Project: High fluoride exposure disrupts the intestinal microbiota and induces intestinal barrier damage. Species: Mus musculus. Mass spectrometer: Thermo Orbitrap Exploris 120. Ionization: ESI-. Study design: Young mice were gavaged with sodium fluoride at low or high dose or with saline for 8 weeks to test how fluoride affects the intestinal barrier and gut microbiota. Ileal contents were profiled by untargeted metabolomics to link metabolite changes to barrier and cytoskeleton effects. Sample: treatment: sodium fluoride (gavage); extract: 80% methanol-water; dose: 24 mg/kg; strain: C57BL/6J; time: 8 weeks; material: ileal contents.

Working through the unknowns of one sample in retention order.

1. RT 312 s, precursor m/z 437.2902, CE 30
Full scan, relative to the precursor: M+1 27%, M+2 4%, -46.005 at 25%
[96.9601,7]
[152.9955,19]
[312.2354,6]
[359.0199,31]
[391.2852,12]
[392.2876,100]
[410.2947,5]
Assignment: Tentative composition C25H41O6-. Much of the strong signal is not assigned to this ion.

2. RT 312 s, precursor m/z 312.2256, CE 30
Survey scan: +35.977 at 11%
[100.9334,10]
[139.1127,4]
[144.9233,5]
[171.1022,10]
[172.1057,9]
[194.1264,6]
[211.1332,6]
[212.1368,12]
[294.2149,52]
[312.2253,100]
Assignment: The ion is C18H31O4-. The selected precursor is its M+1 isotope peak.

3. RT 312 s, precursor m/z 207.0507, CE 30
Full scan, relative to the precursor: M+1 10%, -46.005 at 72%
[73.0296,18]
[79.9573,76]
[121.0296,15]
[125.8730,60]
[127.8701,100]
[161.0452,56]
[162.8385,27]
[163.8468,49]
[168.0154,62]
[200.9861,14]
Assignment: The ion is C7H11O7-. This scan alone may not settle the call. Much of the strong signal is not assigned to this ion.

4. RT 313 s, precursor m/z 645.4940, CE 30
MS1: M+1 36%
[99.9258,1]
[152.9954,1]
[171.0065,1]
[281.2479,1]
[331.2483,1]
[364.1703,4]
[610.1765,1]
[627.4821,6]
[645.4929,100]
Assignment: Tentative composition C36H69O9-. This scan alone may not settle the call.

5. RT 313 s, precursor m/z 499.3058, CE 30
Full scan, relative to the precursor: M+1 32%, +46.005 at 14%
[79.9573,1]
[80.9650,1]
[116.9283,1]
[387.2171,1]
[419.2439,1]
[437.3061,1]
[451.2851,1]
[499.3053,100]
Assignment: The ion is C30H43O6-. This scan alone may not settle the call.
Peak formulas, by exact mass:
387.2171 C23H31O5-
419.2439 C24H35O6-
437.3061 C29H41O3-
451.2851 C29H39O4-
499.3053 C30H43O6- (precursor)

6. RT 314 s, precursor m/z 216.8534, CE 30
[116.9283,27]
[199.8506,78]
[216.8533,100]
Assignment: Reads as inorganic or metal-containing ion.

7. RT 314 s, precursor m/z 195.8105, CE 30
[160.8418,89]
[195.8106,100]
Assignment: Reads as inorganic or metal-containing ion. This scan alone may not settle the call.

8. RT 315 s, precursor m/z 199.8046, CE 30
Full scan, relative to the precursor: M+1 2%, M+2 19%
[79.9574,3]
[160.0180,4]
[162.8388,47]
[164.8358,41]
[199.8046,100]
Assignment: Reads as inorganic or metal-containing ion. This scan alone may not settle the call.

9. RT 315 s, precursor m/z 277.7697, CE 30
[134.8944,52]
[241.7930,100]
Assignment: Reads as inorganic or metal-containing ion.

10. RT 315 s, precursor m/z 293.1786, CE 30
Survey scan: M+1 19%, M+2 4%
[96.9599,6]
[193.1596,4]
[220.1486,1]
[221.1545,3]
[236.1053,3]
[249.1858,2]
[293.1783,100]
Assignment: Ion C14H29O4S-, likely [M-H]- of C14H30O4S; structure open. This scan alone may not settle the call.
Possible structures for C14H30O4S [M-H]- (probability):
Myristyl sulfate, CCCCCCCCCCCCCCOS(=O)(=O)O (30%)
sodium-tetradecyl-sulfate, CCCCC(CC)CCC(CC(C)C)OS(=O)(=O)O (5%)
something else (65%)
Peak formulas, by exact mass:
96.9599 HO4S-
193.1596 C13H21O-
221.1545 C14H21O2-
293.1783 C14H29O4S- (precursor)

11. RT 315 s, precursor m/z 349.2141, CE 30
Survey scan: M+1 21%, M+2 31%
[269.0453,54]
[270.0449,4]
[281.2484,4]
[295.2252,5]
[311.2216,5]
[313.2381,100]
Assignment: Ion C18H34ClO4-, likely [M+Cl]- of C18H34O4; structure open. Class: Fatty Acyls.
Possible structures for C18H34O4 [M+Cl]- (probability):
9-hydroxy-9-(5-pentyloxolan-2-yl)nonanoic acid, CCCCCC1CCC(C(O)CCCCCCCC(=O)O)O1 (10%)
something else (90%)
Peak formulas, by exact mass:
281.2484 C18H33O2-
313.2381 C18H33O4-

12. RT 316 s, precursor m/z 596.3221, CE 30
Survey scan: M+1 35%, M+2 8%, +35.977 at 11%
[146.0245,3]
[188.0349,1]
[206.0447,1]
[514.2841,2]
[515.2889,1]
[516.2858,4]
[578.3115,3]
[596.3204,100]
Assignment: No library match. Formula: undetermined. Mass differences fit H2O to 578.3115.

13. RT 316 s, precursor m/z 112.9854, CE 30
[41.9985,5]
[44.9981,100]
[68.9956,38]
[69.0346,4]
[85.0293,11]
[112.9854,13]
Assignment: The ion is C2F3O2-. Much of the strong signal is not assigned to this ion.

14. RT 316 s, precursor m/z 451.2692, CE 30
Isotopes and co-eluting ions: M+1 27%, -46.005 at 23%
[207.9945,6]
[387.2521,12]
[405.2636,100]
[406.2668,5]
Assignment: Tentative composition C25H39O7-. This ion alone may not settle the call.
Peak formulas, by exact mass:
405.2636 C24H37O5-

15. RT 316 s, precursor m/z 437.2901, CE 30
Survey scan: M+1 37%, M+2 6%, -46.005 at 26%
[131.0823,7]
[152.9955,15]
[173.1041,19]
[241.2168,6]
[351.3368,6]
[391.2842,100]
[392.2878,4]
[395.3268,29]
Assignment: Tentative composition C25H41O6-. Class: Steroids and steroid derivatives.
Peak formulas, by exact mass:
241.2168 C15H29O2-
391.2842 C24H39O4-

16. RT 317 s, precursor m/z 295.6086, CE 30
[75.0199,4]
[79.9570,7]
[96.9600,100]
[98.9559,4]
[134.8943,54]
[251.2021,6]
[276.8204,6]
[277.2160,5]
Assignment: Reads as inorganic or metal-containing ion.

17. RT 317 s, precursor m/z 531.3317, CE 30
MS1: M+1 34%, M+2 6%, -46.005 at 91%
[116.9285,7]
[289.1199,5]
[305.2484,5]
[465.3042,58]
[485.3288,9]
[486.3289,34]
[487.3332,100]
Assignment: The ion is C31H47O7-. Much of the strong signal is not assigned to this ion.

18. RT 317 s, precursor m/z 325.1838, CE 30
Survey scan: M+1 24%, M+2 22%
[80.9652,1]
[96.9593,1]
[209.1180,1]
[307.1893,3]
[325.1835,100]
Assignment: Tentative composition C18H29O3S-. This scan alone may not settle the call.

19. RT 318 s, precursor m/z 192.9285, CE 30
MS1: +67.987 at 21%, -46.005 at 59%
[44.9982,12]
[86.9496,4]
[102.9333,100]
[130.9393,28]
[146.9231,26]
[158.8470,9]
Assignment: Reads as inorganic or metal-containing ion.

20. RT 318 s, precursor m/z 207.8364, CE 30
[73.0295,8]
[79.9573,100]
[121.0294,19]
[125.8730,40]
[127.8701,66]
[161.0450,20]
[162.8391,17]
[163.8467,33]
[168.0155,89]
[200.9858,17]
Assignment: Reads as inorganic or metal-containing ion. The spectrum may be mixed.

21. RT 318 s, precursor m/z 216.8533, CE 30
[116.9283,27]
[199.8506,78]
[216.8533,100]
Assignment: Reads as inorganic or metal-containing ion.

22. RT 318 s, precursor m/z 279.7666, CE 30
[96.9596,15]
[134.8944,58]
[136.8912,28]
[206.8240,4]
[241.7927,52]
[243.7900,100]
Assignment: Reads as inorganic or metal-containing ion.

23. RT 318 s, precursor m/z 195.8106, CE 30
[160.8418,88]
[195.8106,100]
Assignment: Reads as inorganic or metal-containing ion. This scan alone may not settle the call.

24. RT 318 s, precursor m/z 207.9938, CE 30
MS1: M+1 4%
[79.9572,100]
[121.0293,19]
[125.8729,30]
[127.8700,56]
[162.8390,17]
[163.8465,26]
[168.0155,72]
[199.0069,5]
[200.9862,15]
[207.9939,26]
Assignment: Reads as inorganic or metal-containing ion.

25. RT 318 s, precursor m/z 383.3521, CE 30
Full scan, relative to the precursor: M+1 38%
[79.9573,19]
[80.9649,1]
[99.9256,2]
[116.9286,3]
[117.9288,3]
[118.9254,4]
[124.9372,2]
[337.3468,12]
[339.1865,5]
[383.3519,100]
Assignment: The ion is C24H47O3-.

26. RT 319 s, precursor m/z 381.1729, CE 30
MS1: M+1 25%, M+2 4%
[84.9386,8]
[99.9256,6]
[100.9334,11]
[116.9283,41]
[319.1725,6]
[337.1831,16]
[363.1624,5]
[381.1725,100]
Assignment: Probably not a sample metabolite as such: chromium adduct ion, CrC18H33O5-.

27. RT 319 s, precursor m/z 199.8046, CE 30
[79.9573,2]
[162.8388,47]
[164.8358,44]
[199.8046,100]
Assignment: Reads as inorganic or metal-containing ion.

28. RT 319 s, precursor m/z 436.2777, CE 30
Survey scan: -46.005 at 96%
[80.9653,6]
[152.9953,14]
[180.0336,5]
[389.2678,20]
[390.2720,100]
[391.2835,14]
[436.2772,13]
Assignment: The ion is C25H39O6-. The selected precursor is its M+1 isotope peak.

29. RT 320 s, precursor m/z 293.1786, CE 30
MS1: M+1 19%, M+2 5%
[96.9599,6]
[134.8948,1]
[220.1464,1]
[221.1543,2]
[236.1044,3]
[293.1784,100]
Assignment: [M-H]- of C14H30O4S; probably Myristyl sulfate, CCCCCCCCCCCCCCOS(=O)(=O)O or a near isomer.
Possible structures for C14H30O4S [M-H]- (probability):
Myristyl sulfate, CCCCCCCCCCCCCCOS(=O)(=O)O (79%)
something else (21%)
Peak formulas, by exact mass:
96.9599 HO4S-
221.1543 C14H21O2-
293.1784 C14H29O4S- (precursor)

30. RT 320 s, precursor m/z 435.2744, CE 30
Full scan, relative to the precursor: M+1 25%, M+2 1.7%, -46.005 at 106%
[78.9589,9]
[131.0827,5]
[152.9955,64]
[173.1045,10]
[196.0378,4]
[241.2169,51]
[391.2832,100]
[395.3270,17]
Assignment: The ion is C25H39O6-.

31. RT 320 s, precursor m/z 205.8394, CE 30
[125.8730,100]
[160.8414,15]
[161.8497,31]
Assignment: Reads as inorganic or metal-containing ion.

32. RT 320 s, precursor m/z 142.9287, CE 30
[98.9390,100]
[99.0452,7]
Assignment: Reads as inorganic or metal-containing ion.

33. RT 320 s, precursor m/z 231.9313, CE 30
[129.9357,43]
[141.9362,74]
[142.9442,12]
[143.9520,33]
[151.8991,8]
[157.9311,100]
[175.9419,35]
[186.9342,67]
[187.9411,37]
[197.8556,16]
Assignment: Reads as inorganic or metal-containing ion.

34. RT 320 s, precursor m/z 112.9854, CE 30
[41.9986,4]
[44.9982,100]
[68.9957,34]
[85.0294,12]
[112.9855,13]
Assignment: The ion is C2F3O2-. Much of the strong signal is not assigned to this ion.
